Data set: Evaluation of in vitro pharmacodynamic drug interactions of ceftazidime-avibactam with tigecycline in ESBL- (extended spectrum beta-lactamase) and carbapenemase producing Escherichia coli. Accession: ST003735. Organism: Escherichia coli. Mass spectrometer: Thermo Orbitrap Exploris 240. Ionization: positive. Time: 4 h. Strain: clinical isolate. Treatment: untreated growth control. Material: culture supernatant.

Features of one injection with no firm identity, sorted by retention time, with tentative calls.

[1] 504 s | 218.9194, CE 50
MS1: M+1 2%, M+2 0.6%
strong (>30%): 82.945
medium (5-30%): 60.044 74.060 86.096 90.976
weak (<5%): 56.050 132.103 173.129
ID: No formula scored well. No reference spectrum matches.

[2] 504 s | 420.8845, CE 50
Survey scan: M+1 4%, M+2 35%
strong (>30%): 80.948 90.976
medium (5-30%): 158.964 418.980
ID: Probably not a sample metabolite as such: salt cluster ion, C5H5O10ClNa7+. Confidence 0.83.

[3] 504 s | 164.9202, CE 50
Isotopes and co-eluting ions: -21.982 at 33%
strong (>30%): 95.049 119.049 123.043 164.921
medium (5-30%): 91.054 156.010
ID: No formula scored well. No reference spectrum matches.
